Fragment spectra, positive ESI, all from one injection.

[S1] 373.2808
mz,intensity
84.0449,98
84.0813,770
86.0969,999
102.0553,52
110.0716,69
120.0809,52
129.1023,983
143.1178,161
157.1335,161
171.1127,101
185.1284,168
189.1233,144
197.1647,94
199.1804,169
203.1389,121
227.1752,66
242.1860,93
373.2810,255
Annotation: [M+H]+ of C18H36N4O4; a weak lead is Leu-Lys-Leu, CC(C)CC(N)C(=O)NC(CCCCN)C(=O)NC(CC(C)C)C(=O)O or something close to it. (p = 0.52). Observed at 2.8 min.
Peaks:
84.0449 = C4H6NO+
84.0813 = C5H10N+
86.0969 = C5H12N+
102.0553 = C4H8NO2+
110.0716 = C5H8N3+
143.1178 = C7H15N2O+
157.1335 = C8H17N2O+
171.1127 = C8H15N2O2+
185.1284 = C9H17N2O2+ (C9H20N2O2 lost)
189.1233 = C8H17N2O3+ (C10H20N2O lost)
197.1647 = C11H21N2O+ (C7H16N2O3 lost)
199.1804 = C11H23N2O+ (C7H14N2O3 lost)
203.1389 = C9H19N2O3+ (C9H18N2O lost)
227.1752 = C12H23N2O2+ (C6H14N2O2 lost)
242.1860 = C12H24N3O2+ (C6H13NO2 lost)
373.2810 = C18H37N4O4+ (precursor)

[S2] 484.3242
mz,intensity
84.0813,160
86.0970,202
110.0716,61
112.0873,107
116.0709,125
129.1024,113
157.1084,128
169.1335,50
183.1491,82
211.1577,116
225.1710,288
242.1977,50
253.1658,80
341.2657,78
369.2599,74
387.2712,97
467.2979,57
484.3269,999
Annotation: Ion C22H42N7O5+, likely [M+H]+ of C22H41N7O5; structure open. (p = 0.75). Observed at 2.8 min.
Peaks:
84.0813 = C5H10N+
86.0970 = C5H12N+
110.0716 = C5H8N3+
112.0873 = C5H10N3+
116.0709 = C5H10NO2+
157.1084 = C6H13N4O+
169.1335 = C9H17N2O+
183.1491 = C10H19N2O+
225.1710 = C11H21N4O+
242.1977 = C11H24N5O+
253.1658 = C12H21N4O2+
341.2657 = C16H33N6O2+ (C6H9NO3 lost)
387.2712 = C17H35N6O4+ (C5H7NO lost)
467.2979 = C22H39N6O5+ (NH3 lost)
484.3269 = C22H42N7O5+ (precursor)

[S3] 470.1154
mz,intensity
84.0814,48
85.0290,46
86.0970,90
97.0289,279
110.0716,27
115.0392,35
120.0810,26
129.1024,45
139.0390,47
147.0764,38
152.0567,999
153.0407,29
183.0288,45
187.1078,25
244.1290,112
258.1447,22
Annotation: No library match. No confident formula. Fragments with one fitting formula: 97.0289 C5H5O2+, 86.0970 C5H12N+. Observed at 2.9 min.

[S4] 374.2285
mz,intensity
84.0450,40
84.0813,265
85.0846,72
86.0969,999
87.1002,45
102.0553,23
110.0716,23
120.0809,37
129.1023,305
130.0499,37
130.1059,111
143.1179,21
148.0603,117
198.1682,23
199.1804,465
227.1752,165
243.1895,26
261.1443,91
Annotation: [M+H]+ of C17H31N3O6; a weak lead is Ile-Ile-Glu, CCC(C)C(N)C(=O)NC(C(=O)NC(CCC(=O)O)C(=O)O)C(C)CC or something close to it. (p = 0.51). Observed at 2.9 min.
Possible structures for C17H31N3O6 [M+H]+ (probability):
0.16 Ile-Ile-Glu, CCC(C)C(N)C(=O)NC(C(=O)NC(CCC(=O)O)C(=O)O)C(C)CC
0.10 Leu-Leu-Glu, CC(C)CC(N)C(=O)NC(CC(C)C)C(=O)NC(CCC(=O)O)C(=O)O
0.07 Ile-Leu-Glu, CCC(C)C(N)C(=O)NC(CC(C)C)C(=O)NC(CCC(=O)O)C(=O)O
0.05 Leu-Ile-Glu, CCC(C)C(NC(=O)C(N)CC(C)C)C(=O)NC(CCC(=O)O)C(=O)O
0.62 none of these
Peaks:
84.0813 = C5H10N+
86.0969 = C5H12N+
148.0603 = C5H10NO4+
199.1804 = C11H23N2O+ (C6H9NO5 lost)
227.1752 = C12H23N2O2+ (C5H9NO4 lost)
261.1443 = C11H21N2O5+ (C6H11NO lost)

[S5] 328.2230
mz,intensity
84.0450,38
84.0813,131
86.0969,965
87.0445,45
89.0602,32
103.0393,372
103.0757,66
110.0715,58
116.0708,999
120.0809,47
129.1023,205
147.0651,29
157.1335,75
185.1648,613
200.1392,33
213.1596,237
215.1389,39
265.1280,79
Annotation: [M+H]+ of C16H29N3O4; a weak lead is Ile-Val-Pro, CCC(C)C(N)C(=O)NC(C(=O)N1CCCC1C(=O)O)C(C)C or something close to it. (p = 0.51). Observed at 2.9 min.
Peaks:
84.0813 = C5H10N+
86.0969 = C5H12N+
87.0445 = C4H7O2+
103.0393 = C4H7O3+
103.0757 = C5H11O2+
110.0715 = C5H8N3+
116.0708 = C5H10NO2+
157.1335 = C8H17N2O+ (C8H13NO3 lost)
185.1648 = C10H21N2O+ (C6H9NO3 lost)
213.1596 = C11H21N2O2+ (C5H9NO2 lost)

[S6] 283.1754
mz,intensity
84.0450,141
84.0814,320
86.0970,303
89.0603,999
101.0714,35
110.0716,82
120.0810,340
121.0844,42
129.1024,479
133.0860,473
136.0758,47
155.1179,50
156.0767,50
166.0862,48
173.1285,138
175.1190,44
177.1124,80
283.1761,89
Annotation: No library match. No confident formula. Fragments with one fitting formula: 173.1285 C8H17N2O2+, 156.0767 C6H10N3O2+, 133.0860 C6H13O3+, 110.0716 C5H8N3+, 89.0603 C4H9O2+, 86.0970 C5H12N+, 84.0814 C5H10N+, 84.0450 C4H6NO+. Often a marker: 133.0860 (polyethylene glycol unit), 89.0603 (polyethylene glycol unit), 86.0970 (leucine or isoleucine immonium); isomers are possible. Observed at 2.9 min.

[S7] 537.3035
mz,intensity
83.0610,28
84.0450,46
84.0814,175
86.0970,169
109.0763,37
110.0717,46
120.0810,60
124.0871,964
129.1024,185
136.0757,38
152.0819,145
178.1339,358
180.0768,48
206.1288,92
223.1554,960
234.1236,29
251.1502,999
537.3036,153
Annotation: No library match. No confident formula. Fragments with one fitting formula: 152.0819 C7H10N3O+, 124.0871 C6H10N3+, 86.0970 C5H12N+, 84.0814 C5H10N+. Often a marker: 86.0970 (leucine or isoleucine immonium), 84.0814 (lysine or pipecolate immonium); isomers are possible. Observed at 2.9 min.

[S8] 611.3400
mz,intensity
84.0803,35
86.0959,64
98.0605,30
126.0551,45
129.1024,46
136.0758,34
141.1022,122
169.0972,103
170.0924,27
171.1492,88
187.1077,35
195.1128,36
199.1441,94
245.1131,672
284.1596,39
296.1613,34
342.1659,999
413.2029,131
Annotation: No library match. Tentative formulas, best first: C28H47N6O9+ (93% of fragment height). Fragments with one fitting formula: 171.1492 C9H19N2O+, 169.0972 C8H13N2O2+, 141.1022 C7H13N2O+. Observed at 2.9 min.

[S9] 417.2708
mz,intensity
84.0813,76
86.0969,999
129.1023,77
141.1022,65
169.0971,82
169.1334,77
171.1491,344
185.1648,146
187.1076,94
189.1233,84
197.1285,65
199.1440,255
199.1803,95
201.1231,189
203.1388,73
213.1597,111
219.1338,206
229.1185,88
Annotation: Ion C19H37N4O6+, likely [M+H]+ of C19H36N4O6; structure open. (p = 0.82). Observed at 2.9 min.
Peaks:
84.0813 = C5H10N+
86.0969 = C5H12N+
141.1022 = C7H13N2O+
169.0971 = C8H13N2O2+
169.1334 = C9H17N2O+
171.1491 = C9H19N2O+
185.1648 = C10H21N2O+
187.1076 = C8H15N2O3+
189.1233 = C8H17N2O3+
197.1285 = C10H17N2O2+
199.1440 = C10H19N2O2+
199.1803 = C11H23N2O+
201.1231 = C9H17N2O3+
203.1388 = C9H19N2O3+
213.1597 = C11H21N2O2+
219.1338 = C9H19N2O4+ (C10H18N2O2 lost)
229.1185 = C10H17N2O4+ (C9H20N2O2 lost)

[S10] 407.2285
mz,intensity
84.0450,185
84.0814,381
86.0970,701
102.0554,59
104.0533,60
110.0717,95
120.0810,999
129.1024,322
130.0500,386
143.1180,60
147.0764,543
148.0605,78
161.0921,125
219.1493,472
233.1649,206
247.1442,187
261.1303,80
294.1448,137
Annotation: [M+H]+ of C20H30N4O5; a weak lead is Leu-Phe-Gln, CC(C)CC(N)C(=O)NC(Cc1ccccc1)C(=O)NC(CCC(N)=O)C(=O)O or something close to it. Class: Polypeptides. (p = 0.52). Observed at 3.0 min.
Possible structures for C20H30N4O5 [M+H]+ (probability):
0.20 Leu-Phe-Gln, CC(C)CC(N)C(=O)NC(Cc1ccccc1)C(=O)NC(CCC(N)=O)C(=O)O
0.18 Ile-Phe-Gln, CCC(C)C(N)C(=O)NC(Cc1ccccc1)C(=O)NC(CCC(N)=O)C(=O)O
0.62 none of these
Peaks:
84.0450 = C4H6NO+
84.0814 = C5H10N+
86.0970 = C5H12N+
102.0554 = C4H8NO2+
110.0717 = C5H8N3+
130.0500 = C5H8NO3+
143.1180 = C7H15N2O+
147.0764 = C5H11N2O3+
148.0605 = C5H10NO4+
161.0921 = C6H13N2O3+
219.1493 = C13H19N2O+ (C7H12N2O4 lost)
233.1649 = C14H21N2O+ (C6H10N2O4 lost)
247.1442 = C14H19N2O2+ (C6H12N2O3 lost)
294.1448 = C14H20N3O4+ (C6H11NO lost)

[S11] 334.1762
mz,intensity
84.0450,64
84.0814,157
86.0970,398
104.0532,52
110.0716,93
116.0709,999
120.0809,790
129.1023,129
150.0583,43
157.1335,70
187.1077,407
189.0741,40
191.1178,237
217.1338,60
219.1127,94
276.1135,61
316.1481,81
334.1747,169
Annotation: Tentative composition C17H24N3O4+. (p = 0.54). Observed at 3.0 min.
Possible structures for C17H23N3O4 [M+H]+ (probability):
0.11 Ala-Phe-Pro, CC(N)C(=O)NC(Cc1ccccc1)C(=O)N1CCCC1C(=O)O
0.04 Phe-Ala-Pro, CC(NC(=O)C(N)Cc1ccccc1)C(=O)N1CCCC1C(=O)O
0.85 none of these
Peaks:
84.0450 = C4H6NO+
84.0814 = C5H10N+
86.0970 = C5H12N+
110.0716 = C5H8N3+
116.0709 = C5H10NO2+
157.1335 = C8H17N2O+ (C9H7NO3 lost)
187.1077 = C8H15N2O3+ (C9H9NO lost)
191.1178 = C11H15N2O+ (C6H9NO3 lost)
217.1338 = C13H17N2O+ (C4H7NO3 lost)
219.1127 = C12H15N2O2+ (C5H9NO2 lost)
334.1747 = C17H24N3O4+ (precursor)

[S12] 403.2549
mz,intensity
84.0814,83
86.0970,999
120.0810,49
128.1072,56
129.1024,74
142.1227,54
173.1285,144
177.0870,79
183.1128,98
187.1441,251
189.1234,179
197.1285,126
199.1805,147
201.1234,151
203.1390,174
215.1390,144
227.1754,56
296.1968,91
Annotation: Tentative composition C18H35N4O6+. (p = 0.60). Observed at 3.0 min.
Peaks:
84.0814 = C5H10N+
86.0970 = C5H12N+
128.1072 = C7H14NO+
142.1227 = C8H16NO+
173.1285 = C8H17N2O2+
177.0870 = C6H13N2O4+
183.1128 = C9H15N2O2+
187.1441 = C9H19N2O2+
189.1234 = C8H17N2O3+
197.1285 = C10H17N2O2+
199.1805 = C11H23N2O+
201.1234 = C9H17N2O3+
203.1390 = C9H19N2O3+
215.1390 = C10H19N2O3+ (C8H16N2O3 lost)
227.1754 = C12H23N2O2+ (C6H12N2O4 lost)
296.1968 = C15H26N3O3+ (C3H9NO3 lost)

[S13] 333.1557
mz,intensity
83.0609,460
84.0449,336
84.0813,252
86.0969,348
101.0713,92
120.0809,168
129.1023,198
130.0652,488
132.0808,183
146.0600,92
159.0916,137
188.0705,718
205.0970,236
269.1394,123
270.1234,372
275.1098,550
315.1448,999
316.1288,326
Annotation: [M+H]+ of C16H20N4O4; a weak lead is Glutaminyl-tryptophan, NC(=O)CCC(N)C(=O)NC(Cc1c[nH]c2ccccc12)C(=O)O or something close to it. Class: Carboxylic acids and derivatives. (p = 0.64). Observed at 3.0 min.
Possible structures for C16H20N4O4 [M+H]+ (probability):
0.64 Glutaminyl-tryptophan, NC(=O)CCC(N)C(=O)NC(Cc1c[nH]c2ccccc12)C(=O)O
0.04 NC(=O)C(N)CCC(=O)NC(Cc1c[nH]c2ccccc12)C(=O)O
0.32 none of these
Peaks:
83.0609 = C4H7N2+
84.0449 = C4H6NO+
84.0813 = C5H10N+
86.0969 = C5H12N+
101.0713 = C4H9N2O+
130.0652 = C9H8N+
132.0808 = C9H10N+
146.0600 = C9H8NO+ (C7H13N3O3 lost)
159.0916 = C10H11N2+ (C6H10N2O4 lost)
188.0705 = C11H10NO2+ (C5H11N3O2 lost)
205.0970 = C11H13N2O2+ (C5H8N2O2 lost)
269.1394 = C15H17N4O+ (CH2O2 + H2O lost)
270.1234 = C15H16N3O2+ (CH5NO2 lost)
315.1448 = C16H19N4O3+ (H2O lost)
316.1288 = C16H18N3O4+ (NH3 lost)

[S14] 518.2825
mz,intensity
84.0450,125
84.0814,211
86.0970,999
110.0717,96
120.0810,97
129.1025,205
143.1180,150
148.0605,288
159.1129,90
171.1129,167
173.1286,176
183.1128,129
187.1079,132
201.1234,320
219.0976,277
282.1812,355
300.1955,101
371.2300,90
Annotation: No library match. No confident formula. Fragments with one fitting formula: 173.1286 C8H17N2O2+, 171.1129 C8H15N2O2+, 159.1129 C7H15N2O2+, 148.0605 C5H10NO4+, 143.1180 C7H15N2O+, 110.0717 C5H8N3+, 86.0970 C5H12N+, 84.0814 C5H10N+, 84.0450 C4H6NO+. Often a marker: 86.0970 (leucine or isoleucine immonium), 84.0814 (lysine or pipecolate immonium); isomers are possible. Observed at 3.0 min.

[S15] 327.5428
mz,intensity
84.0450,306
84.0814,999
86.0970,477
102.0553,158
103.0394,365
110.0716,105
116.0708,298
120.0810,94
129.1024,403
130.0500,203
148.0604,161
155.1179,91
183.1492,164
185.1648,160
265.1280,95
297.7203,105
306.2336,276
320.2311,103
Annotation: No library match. No confident formula. Fragments with one fitting formula: 116.0708 C5H10NO2+, 110.0716 C5H8N3+, 103.0394 C4H7O3+, 102.0553 C4H8NO2+, 86.0970 C5H12N+, 84.0814 C5H10N+, 84.0450 C4H6NO+. Often a marker: 86.0970 (leucine or isoleucine immonium), 84.0814 (lysine or pipecolate immonium), 84.0450 (glutamate or glutamine fragment); isomers are possible. Observed at 3.0 min.

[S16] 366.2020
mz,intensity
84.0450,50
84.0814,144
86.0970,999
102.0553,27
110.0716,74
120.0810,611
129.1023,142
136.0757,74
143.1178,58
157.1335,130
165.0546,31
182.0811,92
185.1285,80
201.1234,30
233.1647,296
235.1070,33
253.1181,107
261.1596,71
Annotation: [M+H]+ of C18H27N3O5; a weak lead is Phe-Leu-Ser, CC(C)CC(NC(=O)C(N)Cc1ccccc1)C(=O)NC(CO)C(=O)O or something close to it. Class: Polypeptides. (p = 0.52). Observed at 3.0 min.
Possible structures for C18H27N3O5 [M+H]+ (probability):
0.17 Phe-Ile-Ser, CCC(C)C(NC(=O)C(N)Cc1ccccc1)C(=O)NC(CO)C(=O)O
0.17 Phe-Leu-Ser, CC(C)CC(NC(=O)C(N)Cc1ccccc1)C(=O)NC(CO)C(=O)O
0.03 Leu-Phe-Ser, CC(C)CC(N)C(=O)NC(Cc1ccccc1)C(=O)NC(CO)C(=O)O
0.63 none of these
Peaks:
84.0450 = C4H6NO+
84.0814 = C5H10N+
86.0970 = C5H12N+
110.0716 = C5H8N3+
136.0757 = C8H10NO+
143.1178 = C7H15N2O+
157.1335 = C8H17N2O+
182.0811 = C9H12NO3+ (C9H16N2O2 lost)
185.1285 = C9H17N2O2+ (C9H11NO3 lost)
233.1647 = C14H21N2O+ (C4H7NO4 lost)
253.1181 = C12H17N2O4+ (C6H11NO lost)
261.1596 = C15H21N2O2+ (C3H7NO3 lost)

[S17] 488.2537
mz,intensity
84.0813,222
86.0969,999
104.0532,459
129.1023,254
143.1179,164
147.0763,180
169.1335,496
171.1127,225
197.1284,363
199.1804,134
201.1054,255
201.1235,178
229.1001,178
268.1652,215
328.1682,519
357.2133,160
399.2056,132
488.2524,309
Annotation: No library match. Tentative formulas, best first: C21H38N5O6S+ (95% of fragment height). Fragments with one fitting formula: 171.1127 C8H15N2O2+, 169.1335 C9H17N2O+, 147.0763 C5H11N2O3+, 143.1179 C7H15N2O+, 86.0969 C5H12N+, 84.0813 C5H10N+. Often a marker: 86.0969 (leucine or isoleucine immonium), 84.0813 (lysine or pipecolate immonium); isomers are possible. Observed at 3.0 min.

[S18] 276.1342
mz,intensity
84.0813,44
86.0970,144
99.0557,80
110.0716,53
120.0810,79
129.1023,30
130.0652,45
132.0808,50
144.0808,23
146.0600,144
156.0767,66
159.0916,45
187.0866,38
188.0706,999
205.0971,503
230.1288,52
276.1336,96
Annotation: Likely Alanyl-tryptophan, CC(N)C(=O)NC(Cc1c[nH]c2ccccc12)C(=O)O or a close isomer (C14H17N3O3, [M+H]+). Class: Carboxylic acids and derivatives. (p = 0.72). Observed at 3.1 min.
Possible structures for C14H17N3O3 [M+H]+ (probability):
0.72 Alanyl-tryptophan, CC(N)C(=O)NC(Cc1c[nH]c2ccccc12)C(=O)O
0.28 none of these
Peaks:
84.0813 = C5H10N+ (C9H8N2O3 lost)
86.0970 = C5H12N+ (C9H6N2O3 lost)
99.0557 = C4H7N2O+ (C10H11NO2 lost)
110.0716 = C5H8N3+ (C9H10O3 lost)
130.0652 = C9H8N+ (C5H10N2O3 lost)
132.0808 = C9H10N+ (C5H8N2O3 lost)
146.0600 = C9H8NO+ (C5H10N2O2 lost)
156.0767 = C6H10N3O2+ (C8H8O lost)
159.0916 = C10H11N2+ (C4H7NO3 lost)
188.0706 = C11H10NO2+ (C3H8N2O lost)
205.0971 = C11H13N2O2+ (C3H5NO lost)
230.1288 = C13H16N3O+ (CH2O2 lost)
276.1336 = C14H18N3O3+ (precursor)

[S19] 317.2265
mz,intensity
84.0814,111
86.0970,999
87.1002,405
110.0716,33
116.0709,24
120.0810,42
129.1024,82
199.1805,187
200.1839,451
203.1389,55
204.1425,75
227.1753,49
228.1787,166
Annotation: Ion C15H30N3O4+, likely [M+H]+ of C15H29N3O4; structure open. What was isolated is the M+1 isotope of that ion. (p = 0.75). Observed at 3.1 min.

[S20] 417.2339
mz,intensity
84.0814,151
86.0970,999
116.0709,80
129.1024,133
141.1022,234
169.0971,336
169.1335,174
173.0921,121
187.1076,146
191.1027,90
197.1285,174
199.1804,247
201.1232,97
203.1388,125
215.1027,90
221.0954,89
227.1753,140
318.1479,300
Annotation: Ion C18H33N4O7+, likely [M+H]+ of C18H32N4O7; structure open. Class: Polypeptides. (p = 0.86). Observed at 3.1 min.
Peaks:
84.0814 = C5H10N+
86.0970 = C5H12N+
116.0709 = C5H10NO2+
141.1022 = C7H13N2O+
169.0971 = C8H13N2O2+
169.1335 = C9H17N2O+
173.0921 = C7H13N2O3+
187.1076 = C8H15N2O3+
191.1027 = C7H15N2O4+
197.1285 = C10H17N2O2+
199.1804 = C11H23N2O+
201.1232 = C9H17N2O3+
203.1388 = C9H19N2O3+
215.1027 = C9H15N2O4+
227.1753 = C12H23N2O2+ (C6H10N2O5 lost)

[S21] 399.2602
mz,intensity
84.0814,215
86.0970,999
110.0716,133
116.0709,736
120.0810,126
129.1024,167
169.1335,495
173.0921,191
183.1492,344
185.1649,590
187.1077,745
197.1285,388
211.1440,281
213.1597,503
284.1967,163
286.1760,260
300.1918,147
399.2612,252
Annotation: [M+H]+ of C19H34N4O5; a weak lead is CCC(C)C(N)C(=O)NC(C)C(=O)NC(C(=O)N1CCCC1C(=O)O)C(C)C or something close to it. Class: Polypeptides. (p = 0.51). Observed at 3.1 min.
Peaks:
84.0814 = C5H10N+
86.0970 = C5H12N+
110.0716 = C5H8N3+
116.0709 = C5H10NO2+
169.1335 = C9H17N2O+
173.0921 = C7H13N2O3+
183.1492 = C10H19N2O+
185.1649 = C10H21N2O+
187.1077 = C8H15N2O3+
197.1285 = C10H17N2O2+
211.1440 = C11H19N2O2+ (C8H16N2O3 lost)
213.1597 = C11H21N2O2+ (C8H14N2O3 lost)
284.1967 = C14H26N3O3+ (C5H9NO2 lost)
286.1760 = C13H24N3O4+ (C6H11NO lost)
300.1918 = C14H26N3O4+ (C5H9NO lost)
399.2612 = C19H35N4O5+ (precursor)

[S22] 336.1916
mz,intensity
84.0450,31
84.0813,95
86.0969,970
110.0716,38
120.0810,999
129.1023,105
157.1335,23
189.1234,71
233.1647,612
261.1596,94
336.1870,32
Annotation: [M+H]+ of C17H25N3O4; a weak lead is Leu-Phe-Gly, CC(C)CC(N)C(=O)NC(Cc1ccccc1)C(=O)NCC(=O)O or something close to it. Class: Polypeptides. (p = 0.52). Observed at 3.1 min.
Possible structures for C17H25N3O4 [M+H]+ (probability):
0.38 Leu-Phe-Gly, CC(C)CC(N)C(=O)NC(Cc1ccccc1)C(=O)NCC(=O)O
0.07 Ile-Phe-Gly, CCC(C)C(N)C(=O)NC(Cc1ccccc1)C(=O)NCC(=O)O
0.55 none of these
Peaks:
84.0813 = C5H10N+
86.0969 = C5H12N+
189.1234 = C8H17N2O3+ (C9H9NO lost)
233.1647 = C14H21N2O+ (C3H5NO3 lost)
261.1596 = C15H21N2O2+ (C2H5NO2 lost)

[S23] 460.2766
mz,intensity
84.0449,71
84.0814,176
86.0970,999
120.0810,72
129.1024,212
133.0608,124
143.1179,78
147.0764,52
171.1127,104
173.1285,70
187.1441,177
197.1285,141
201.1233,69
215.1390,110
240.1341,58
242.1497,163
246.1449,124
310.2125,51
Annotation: Ion C20H38N5O7+, likely [M+H]+ of C20H37N5O7; structure open. (p = 0.84). Observed at 3.2 min.
Peaks:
84.0449 = C4H6NO+
84.0814 = C5H10N+
86.0970 = C5H12N+
133.0608 = C4H9N2O3+
143.1179 = C7H15N2O+
147.0764 = C5H11N2O3+
171.1127 = C8H15N2O2+
173.1285 = C8H17N2O2+
187.1441 = C9H19N2O2+
197.1285 = C10H17N2O2+
201.1233 = C9H17N2O3+
215.1390 = C10H19N2O3+
240.1341 = C11H18N3O3+
242.1497 = C11H20N3O3+
246.1449 = C10H20N3O4+
310.2125 = C16H28N3O3+ (C4H10N2O4 lost)

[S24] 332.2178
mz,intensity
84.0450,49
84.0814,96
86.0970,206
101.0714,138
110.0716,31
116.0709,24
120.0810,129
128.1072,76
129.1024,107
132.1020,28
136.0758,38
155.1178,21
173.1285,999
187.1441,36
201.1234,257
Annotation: Ion C15H30N3O5+, likely [M+H]+ of C15H29N3O5; structure open. (p = 0.95). Observed at 3.2 min.
Possible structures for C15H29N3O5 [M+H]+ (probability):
0.21 Thr-Val-Leu, CC(C)CC(NC(=O)C(NC(=O)C(N)C(C)O)C(C)C)C(=O)O
0.09 Thr-Val-Ile, CCC(C)C(NC(=O)C(NC(=O)C(N)C(C)O)C(C)C)C(=O)O
0.70 none of these
Peaks:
84.0450 = C4H6NO+
84.0814 = C5H10N+
86.0970 = C5H12N+
101.0714 = C4H9N2O+
128.1072 = C7H14NO+
173.1285 = C8H17N2O2+ (C7H13NO3 lost)
201.1234 = C9H17N2O3+ (C6H13NO2 lost)

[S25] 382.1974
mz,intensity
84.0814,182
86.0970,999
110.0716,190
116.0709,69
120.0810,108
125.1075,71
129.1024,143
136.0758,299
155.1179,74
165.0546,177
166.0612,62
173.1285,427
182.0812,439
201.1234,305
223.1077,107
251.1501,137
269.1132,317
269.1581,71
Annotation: [M+H]+ of C18H27N3O6; a weak lead is Ile-Ser-Tyr, CCC(C)C(N)C(=O)NC(CO)C(=O)NC(Cc1ccc(O)cc1)C(=O)O or something close to it. Class: Polypeptides. (p = 0.52). Observed at 3.2 min.
Possible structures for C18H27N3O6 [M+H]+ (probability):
0.52 Ile-Ser-Tyr, CCC(C)C(N)C(=O)NC(CO)C(=O)NC(Cc1ccc(O)cc1)C(=O)O
0.48 none of these
Peaks:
84.0814 = C5H10N+
86.0970 = C5H12N+
110.0716 = C5H8N3+
116.0709 = C5H10NO2+
125.1075 = C7H13N2+
136.0758 = C8H10NO+
155.1179 = C8H15N2O+
165.0546 = C9H9O3+
166.0612 = C7H8N3O2+
173.1285 = C8H17N2O2+
182.0812 = C9H12NO3+
201.1234 = C9H17N2O3+ (C9H11NO3 lost)
223.1077 = C11H15N2O3+ (C7H13NO3 lost)
251.1501 = C11H23O6+ (C7H5N3 lost)
269.1132 = C12H17N2O5+ (C6H11NO lost)

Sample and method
Source given for the study: Lingulodinium
Instrument: Q Exactive
Study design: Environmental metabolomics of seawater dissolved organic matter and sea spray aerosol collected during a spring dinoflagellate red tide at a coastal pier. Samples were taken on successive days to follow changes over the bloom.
Setting: coastal pier, red tide bloom
Material: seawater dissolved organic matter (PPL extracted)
Method: positive mode
Study: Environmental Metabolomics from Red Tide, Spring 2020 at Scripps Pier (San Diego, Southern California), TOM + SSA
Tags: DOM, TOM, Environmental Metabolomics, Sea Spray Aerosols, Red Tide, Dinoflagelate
